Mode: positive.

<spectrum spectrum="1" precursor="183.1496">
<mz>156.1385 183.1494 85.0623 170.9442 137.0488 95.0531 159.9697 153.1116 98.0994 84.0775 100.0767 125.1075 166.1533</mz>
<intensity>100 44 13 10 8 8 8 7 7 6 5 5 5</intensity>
<annotation>"C9H18NO+ (HCN lost)" "C10H19N2O+ (precursor)" "" "" "" "" "" "" "" "" "" "C7H13N2+ (C3H6O lost)" ""</annotation>
</spectrum>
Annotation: Likely formula C10H18N2O ([M+H]+, ion C10H19N2O+). This scan alone may not settle the call. Observed at 168 s.

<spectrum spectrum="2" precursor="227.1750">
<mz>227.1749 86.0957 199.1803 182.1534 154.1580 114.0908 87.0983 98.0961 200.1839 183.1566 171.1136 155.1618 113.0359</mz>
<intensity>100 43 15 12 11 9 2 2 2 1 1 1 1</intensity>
<annotation>"C12H23N2O2+ (precursor)" "C5H12N+" "C11H23N2O+ (CO lost)" "C11H20NO+ (CH3NO lost)" "C10H20N+ (C2H3NO2 lost)" "C6H12NO+" "" "" "" "" "" "" ""</annotation>
</spectrum>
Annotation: Tentatively Cyclo(L-leucyl-leucyl), CC(C)CC1NC(=O)C(CC(C)C)NC1=O or a related isomer (C12H22N2O2, [M+H]+). Observed at 169 s.
Structure candidates for C12H22N2O2 [M+H]+, most likely first: Cyclo(L-leucyl-leucyl), CC(C)CC1NC(=O)C(CC(C)C)NC1=O (0.52); Cyclo-(Leu-Ile), CCC(C)C1N=C(O)C(CC(C)C)N=C1O (0.04); other (0.44)

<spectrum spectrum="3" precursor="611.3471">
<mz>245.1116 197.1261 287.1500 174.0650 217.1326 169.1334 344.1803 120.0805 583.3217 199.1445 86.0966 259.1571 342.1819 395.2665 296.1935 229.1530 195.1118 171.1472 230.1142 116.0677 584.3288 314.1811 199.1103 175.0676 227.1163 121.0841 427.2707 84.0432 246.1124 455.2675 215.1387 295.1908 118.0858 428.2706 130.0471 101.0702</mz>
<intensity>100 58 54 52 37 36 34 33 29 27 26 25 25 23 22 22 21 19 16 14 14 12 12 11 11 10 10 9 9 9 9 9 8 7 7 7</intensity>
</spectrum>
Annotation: Low-mass fragments fit 118.0858 C5H12NO2+, 101.0702 C4H9N2O+, 86.0966 C5H12N+. Commonly read as 86.0966 (leucine or isoleucine immonium), though other structures fit. Observed at 171 s.

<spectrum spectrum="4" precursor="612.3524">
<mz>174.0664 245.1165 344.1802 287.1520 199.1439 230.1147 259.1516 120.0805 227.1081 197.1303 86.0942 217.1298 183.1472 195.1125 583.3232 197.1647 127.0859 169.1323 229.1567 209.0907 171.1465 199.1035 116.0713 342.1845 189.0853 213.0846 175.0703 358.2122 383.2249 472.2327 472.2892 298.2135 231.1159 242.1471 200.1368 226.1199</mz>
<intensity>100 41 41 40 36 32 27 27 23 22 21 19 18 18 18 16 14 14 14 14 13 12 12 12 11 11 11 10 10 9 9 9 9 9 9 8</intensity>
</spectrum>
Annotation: Low-mass fragments fit 116.0713 C5H10NO2+. Observed at 172 s.

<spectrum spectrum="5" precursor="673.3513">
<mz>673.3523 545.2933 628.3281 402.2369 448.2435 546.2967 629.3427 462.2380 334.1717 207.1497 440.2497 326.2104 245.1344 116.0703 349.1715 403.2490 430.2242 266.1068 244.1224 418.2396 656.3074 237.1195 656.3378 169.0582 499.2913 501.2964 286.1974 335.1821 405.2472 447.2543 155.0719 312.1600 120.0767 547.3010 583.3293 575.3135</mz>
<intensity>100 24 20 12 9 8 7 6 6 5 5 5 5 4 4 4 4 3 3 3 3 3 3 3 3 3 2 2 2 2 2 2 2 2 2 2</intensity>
<annotation>"C31H50N6NaO9+ (precursor)" "" "C30H47N5NaO8+ (CH3NO lost)" "" "" "" "" "" "" "C12H19N2O+" "" "C21H28NO2+" "" "C5H10NO2+" "" "" "C16H33N5NaO7+" "" "C5H18N5O6+" "" "" "" "" "C5H10N2NaO3+" "" "" "" "" "" "" "" "C19H22NO3+" "" "" "" ""</annotation>
</spectrum>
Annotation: Likely formula C31H50N6O9 ([M+Na]+, ion C31H50N6NaO9+). Another ion of the same compound would help confirm this. Observed at 183 s.

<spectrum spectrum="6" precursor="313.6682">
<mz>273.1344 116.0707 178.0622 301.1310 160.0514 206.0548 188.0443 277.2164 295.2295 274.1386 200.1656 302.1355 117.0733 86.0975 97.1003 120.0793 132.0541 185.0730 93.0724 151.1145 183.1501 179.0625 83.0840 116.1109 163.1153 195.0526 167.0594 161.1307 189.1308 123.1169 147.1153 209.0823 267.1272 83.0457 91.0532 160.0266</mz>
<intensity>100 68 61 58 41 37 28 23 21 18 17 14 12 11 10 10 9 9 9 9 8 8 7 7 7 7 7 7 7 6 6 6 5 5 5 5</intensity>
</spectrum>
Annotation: Low-mass fragments fit 97.1003 C7H13+, 83.0840 C6H11+. Observed at 189 s.

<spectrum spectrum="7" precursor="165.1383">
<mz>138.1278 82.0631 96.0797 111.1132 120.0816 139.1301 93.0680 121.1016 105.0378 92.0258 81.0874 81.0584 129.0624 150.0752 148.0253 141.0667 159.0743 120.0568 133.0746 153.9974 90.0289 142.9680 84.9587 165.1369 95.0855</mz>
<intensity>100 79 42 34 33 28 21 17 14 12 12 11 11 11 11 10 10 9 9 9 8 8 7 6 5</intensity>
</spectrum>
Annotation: The ion is C10H17N2+. This scan alone may not settle the call. Some main peaks are unassigned, so the spectrum may be mixed. Observed at 197 s.

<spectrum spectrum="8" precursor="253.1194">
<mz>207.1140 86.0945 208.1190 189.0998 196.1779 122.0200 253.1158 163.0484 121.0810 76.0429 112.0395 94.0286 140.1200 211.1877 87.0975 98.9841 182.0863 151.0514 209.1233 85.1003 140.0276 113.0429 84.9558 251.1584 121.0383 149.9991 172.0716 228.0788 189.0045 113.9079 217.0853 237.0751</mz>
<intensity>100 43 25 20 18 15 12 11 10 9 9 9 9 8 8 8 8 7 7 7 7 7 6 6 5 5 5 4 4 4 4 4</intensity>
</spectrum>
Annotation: Best ion formula, uncertain: C12H17N2O4+. Observed at 198 s.

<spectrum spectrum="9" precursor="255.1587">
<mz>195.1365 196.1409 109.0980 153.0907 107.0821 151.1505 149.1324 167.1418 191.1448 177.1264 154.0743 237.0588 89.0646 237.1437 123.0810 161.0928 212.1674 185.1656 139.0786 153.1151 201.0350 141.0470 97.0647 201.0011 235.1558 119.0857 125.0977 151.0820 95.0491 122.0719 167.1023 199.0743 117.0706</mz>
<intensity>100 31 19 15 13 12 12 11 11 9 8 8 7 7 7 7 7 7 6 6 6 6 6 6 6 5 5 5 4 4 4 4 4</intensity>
<annotation>"C12H19O2+ (C2H4O2 lost)" "" "" "C9H13O2+" "" "" "C11H17+" "C11H19O+ (C3H4O3 lost)" "" "C12H17O+ (C2H6O3 lost)" "" "" "" "" "C8H11O+" "" "" "" "" "" "" "" "C6H9O+" "" "" "C9H11+" "" "" "C6H7O+" "" "" "" ""</annotation>
</spectrum>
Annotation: Likely formula C14H22O4 ([M+H]+, ion C14H23O4+). Observed at 203 s.

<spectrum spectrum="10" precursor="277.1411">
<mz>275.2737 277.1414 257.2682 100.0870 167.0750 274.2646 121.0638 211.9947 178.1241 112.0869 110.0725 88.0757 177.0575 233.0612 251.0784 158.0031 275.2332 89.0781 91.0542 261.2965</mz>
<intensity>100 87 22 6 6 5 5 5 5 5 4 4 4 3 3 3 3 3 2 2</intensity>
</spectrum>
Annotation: Best ion formula, uncertain: C14H22NaO4+. Another ion of the same compound would help confirm this. Some main peaks are unassigned, so the spectrum may be mixed. Observed at 204 s.

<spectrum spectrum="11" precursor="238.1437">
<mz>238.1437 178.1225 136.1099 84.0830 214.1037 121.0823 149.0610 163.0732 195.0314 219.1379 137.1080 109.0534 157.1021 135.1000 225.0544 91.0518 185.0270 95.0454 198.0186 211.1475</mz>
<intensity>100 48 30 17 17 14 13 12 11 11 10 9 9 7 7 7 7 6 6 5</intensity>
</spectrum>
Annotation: Likely formula C13H19NO3 ([M+H]+, ion C13H20NO3+). Observed at 207 s.

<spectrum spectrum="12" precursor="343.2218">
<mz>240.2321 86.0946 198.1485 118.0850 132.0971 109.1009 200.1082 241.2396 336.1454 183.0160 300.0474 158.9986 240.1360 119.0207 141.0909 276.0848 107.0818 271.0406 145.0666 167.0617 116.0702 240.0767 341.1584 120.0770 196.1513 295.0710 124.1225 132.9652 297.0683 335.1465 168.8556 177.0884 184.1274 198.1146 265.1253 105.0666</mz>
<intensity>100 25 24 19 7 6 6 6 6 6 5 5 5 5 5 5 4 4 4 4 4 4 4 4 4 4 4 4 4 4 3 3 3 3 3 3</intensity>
<annotation>"C15H30NO+" "" "C11H20NO2+" "C5H12NO2+" "" "C8H13+" "" "" "" "" "" "" "C16H18NO+" "" "C8H13O2+" "" "C3H11N2O2+" "" "" "" "C5H10NO2+" "" "" "" "" "" "" "" "" "" "" "" "" "" "" ""</annotation>
</spectrum>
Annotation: Likely formula C17H30N2O5 ([M+H]+, ion C17H31N2O5+). Likely class: Carboxylic acids and derivatives. This scan alone may not settle the call. Observed at 210 s.

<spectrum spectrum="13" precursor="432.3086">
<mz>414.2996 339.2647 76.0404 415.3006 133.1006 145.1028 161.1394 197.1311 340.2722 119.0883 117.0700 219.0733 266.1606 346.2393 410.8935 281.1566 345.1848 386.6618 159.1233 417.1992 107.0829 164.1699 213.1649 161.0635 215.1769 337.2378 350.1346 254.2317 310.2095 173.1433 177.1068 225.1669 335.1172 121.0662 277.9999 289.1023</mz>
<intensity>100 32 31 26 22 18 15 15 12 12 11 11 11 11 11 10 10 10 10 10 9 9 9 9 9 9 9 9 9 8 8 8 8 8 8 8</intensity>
<annotation>"C26H40NO3+ (H2O lost)" "C24H35O+ (C2H7NO3 lost)" "" "" "C10H13+" "" "" "C15H17+" "C24H36O+•" "" "C9H9+" "" "" "" "" "" "" "" "" "" "" "" "" "" "C16H23+" "C20H33O4+ (C6H9N lost)" "" "" "" "" "" "" "" "" "" ""</annotation>
</spectrum>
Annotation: Best ion formula, uncertain: C26H42NO4+. Observed at 215 s.

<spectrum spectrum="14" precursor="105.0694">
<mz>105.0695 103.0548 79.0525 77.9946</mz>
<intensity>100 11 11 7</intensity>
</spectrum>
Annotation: The ion is C8H9+. This scan alone may not settle the call. Observed at 224 s.

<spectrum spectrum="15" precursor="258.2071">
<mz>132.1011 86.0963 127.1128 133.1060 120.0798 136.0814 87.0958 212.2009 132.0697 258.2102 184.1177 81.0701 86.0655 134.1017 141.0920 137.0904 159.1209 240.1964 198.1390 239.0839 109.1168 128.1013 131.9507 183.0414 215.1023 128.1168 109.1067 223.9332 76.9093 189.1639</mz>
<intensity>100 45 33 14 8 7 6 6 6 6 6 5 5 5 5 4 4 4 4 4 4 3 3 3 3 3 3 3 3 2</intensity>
<annotation>"C6H14NO2+" "C5H12N+" "" "" "" "" "" "C13H26NO+ (CH2O2 lost)" "" "" "" "C6H9+" "" "" "" "" "" "C14H26NO2+ (H2O lost)" "" "" "" "" "" "" "" "" "" "" "" ""</annotation>
</spectrum>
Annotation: Likely formula C14H27NO3 ([M+H]+, ion C14H28NO3+). Likely class: Carboxylic acids and derivatives. This scan alone may not settle the call. Observed at 225 s.
Structure candidates for C14H27NO3 [M+H]+, most likely first: Leu-C8:0, CCCCCCCC(=O)NC(CC(C)C)C(=O)O (0.19); 2-(3,5-dimethylhexanoylamino)hexanoic acid, CCCCC(NC(=O)CC(C)CC(C)C)C(=O)O (0.03); other (0.78)

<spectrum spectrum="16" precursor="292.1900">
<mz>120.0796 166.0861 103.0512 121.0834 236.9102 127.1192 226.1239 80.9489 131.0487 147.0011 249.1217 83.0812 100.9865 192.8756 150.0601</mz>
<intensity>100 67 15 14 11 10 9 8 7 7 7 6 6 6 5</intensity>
<annotation>"" "C9H12NO2+" "" "" "" "" "" "" "C9H7O+" "" "" "" "" "" ""</annotation>
</spectrum>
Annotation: Likely formula C17H25NO3 ([M+H]+, ion C17H26NO3+). Likely class: Carboxylic acids and derivatives. This scan alone may not settle the call. Observed at 229 s.
Structure candidates for C17H25NO3 [M+H]+, most likely first: Phe-C8:0, CCCCCCCC(=O)NC(Cc1ccccc1)C(=O)O (0.17); other (0.83)

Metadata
Study organism: Homo sapiens
Acquired on: maXis
Strain: Lactobacillus gasseri EX336960VC15
Method: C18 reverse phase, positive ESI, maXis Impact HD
Extract: SPE, 100% methanol elution
Medium: brain heart infusion broth
Setting: anaerobic
Material: culture supernatant
Title: HMP cultures full set
Tags: bacteria, cultures, gut
